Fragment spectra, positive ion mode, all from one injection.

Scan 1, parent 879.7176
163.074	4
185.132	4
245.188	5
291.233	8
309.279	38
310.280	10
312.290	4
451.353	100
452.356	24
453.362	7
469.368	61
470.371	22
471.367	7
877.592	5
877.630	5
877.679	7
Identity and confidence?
Ion formula probably C58H96NaO4+. This scan alone may not settle the call. tR 607 s.
Peak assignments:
  163.074 C10H11O2+
  185.132 C14H17+
  245.188 C17H25O+
  309.279 C20H37O2+
  451.353 C29H48NaO2+
  469.368 C31H49O3+

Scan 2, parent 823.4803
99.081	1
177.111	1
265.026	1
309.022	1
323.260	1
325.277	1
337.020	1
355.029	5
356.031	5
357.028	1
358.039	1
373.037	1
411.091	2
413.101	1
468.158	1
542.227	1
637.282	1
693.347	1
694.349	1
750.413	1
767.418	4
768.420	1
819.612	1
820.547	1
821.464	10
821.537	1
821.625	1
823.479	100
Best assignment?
Ion formula probably C42H72NaO14+. This scan alone may not settle the call. tR 608 s.

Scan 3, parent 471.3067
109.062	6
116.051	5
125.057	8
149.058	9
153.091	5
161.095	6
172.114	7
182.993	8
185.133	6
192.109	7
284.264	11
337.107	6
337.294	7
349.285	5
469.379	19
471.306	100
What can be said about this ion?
Ion formula C27H44NaO5+; adduct and structure open. Another ion of the same compound would help confirm this. tR 608 s.

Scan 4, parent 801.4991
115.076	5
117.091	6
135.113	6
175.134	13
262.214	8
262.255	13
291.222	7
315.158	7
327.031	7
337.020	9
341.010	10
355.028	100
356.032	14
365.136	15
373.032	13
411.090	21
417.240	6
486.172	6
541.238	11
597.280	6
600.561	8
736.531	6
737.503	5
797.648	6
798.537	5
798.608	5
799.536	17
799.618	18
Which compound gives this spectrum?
Ion formula probably C42H73O14+. This scan alone may not settle the call. tR 609 s.
Peak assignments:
  117.091 C6H13O2+
  315.158 C19H23O4+
  355.028 C14H11O11+
  365.136 C22H21O5+
  411.090 C18H19O11+
  417.240 C28H33O3+

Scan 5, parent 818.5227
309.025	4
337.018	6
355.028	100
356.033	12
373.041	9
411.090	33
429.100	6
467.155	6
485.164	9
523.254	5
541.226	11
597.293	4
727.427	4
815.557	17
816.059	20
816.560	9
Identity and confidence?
Ion formula probably C42H76NO14+. Another ion of the same compound would help confirm this. tR 610 s.
Peak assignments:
  337.018 C14H9O10+
  355.028 C14H11O11+
  373.041 C14H13O12+
  411.090 C18H19O11+
  429.100 C18H21O12+

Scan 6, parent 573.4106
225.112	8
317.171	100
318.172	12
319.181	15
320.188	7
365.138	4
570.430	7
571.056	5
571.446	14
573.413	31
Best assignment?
Ion formula probably C33H58NaO6+. This scan alone may not settle the call. tR 610 s.
Peak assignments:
  225.112 C12H17O4+
  317.171 C17H26NaO4+
  573.413 C33H58NaO6+ precursor

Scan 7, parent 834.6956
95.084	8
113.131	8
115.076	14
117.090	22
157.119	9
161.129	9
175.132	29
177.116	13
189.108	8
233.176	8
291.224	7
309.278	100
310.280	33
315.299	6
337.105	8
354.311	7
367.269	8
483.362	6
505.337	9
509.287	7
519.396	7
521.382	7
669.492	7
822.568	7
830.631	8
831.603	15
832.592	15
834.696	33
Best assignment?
Low-mass fragments fit 115.076 C6H11O2+. tR 615 s.

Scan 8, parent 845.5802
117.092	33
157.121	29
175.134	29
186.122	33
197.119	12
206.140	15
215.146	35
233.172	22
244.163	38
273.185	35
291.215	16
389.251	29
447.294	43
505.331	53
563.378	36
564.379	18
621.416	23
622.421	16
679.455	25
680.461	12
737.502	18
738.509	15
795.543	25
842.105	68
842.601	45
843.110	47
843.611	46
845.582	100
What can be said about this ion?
Ion formula probably C48H82N2O8P+. Another ion of the same compound would help confirm this. tR 616 s.

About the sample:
Organism or sample type: Homo sapiens
Acquired on: maXis
Study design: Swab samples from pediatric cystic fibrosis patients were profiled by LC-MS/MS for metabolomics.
Clinical group: pediatric cystic fibrosis
Method: maXis LC-MS/MS
Data set: Pediatric CF samples
Keywords: Cystic fibrosis, pediatric
